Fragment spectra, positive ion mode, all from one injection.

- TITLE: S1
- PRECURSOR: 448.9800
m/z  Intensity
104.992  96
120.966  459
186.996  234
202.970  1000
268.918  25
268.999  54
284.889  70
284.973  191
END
Reads as inorganic or metal-containing ion. Confidence 0.80. RT 2.8 min.

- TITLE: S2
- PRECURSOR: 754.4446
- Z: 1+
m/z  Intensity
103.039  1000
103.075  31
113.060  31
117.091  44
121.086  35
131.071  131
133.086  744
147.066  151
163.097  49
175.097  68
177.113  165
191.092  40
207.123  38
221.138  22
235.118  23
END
C32H68NO18+; most likely C32H64O18 as [M+NH4]+. No structure assigned. Confidence 0.87. RT 2.3 min.
Peaks: m/z 103.039 C4H7O3+ | m/z 117.091 C6H13O2+ | m/z 131.071 C6H11O3+ | m/z 133.086 C6H13O3+ | m/z 147.066 C6H11O4+ | m/z 163.097 C7H15O4+ | m/z 175.097 C8H15O4+ | m/z 177.113 C8H17O4+

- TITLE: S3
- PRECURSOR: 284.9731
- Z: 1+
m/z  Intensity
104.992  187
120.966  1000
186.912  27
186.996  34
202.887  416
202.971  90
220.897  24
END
Reads as inorganic or metal-containing ion. Confidence 0.80. RT 2.7 min.

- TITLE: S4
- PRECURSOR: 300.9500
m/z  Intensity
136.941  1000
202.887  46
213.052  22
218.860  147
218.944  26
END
Reads as inorganic or metal-containing ion. Confidence 0.80. RT 2.8 min.

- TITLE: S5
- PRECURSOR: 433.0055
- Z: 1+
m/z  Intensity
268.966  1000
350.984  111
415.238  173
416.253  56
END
Reads as inorganic or metal-containing ion. This scan alone may not settle the call. Confidence 0.78. RT 2.7 min.

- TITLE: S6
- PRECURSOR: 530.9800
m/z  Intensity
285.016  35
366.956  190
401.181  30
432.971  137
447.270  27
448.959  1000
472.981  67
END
Reads as inorganic or metal-containing ion. Confidence 0.80. RT 2.8 min.

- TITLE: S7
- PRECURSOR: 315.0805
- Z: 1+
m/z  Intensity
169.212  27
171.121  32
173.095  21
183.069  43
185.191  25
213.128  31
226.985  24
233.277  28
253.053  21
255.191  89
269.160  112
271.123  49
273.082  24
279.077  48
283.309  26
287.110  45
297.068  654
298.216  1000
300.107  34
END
Composition C10H16N2NaO8+; not identified further. Another ion of the same compound would help confirm this. RT 2.3 min.

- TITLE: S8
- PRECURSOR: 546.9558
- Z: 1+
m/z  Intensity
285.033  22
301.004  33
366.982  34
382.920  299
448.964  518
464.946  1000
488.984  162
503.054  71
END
Reads as inorganic or metal-containing ion. Confidence 0.65. RT 2.7 min.

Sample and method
Source: Homo sapiens
Instrument: LTQ Velos ETD
Study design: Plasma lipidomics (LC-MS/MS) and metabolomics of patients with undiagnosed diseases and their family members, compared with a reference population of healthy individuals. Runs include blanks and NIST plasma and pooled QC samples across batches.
Material: blood plasma
Method: LC-MS/MS lipidomics, positive mode
Study: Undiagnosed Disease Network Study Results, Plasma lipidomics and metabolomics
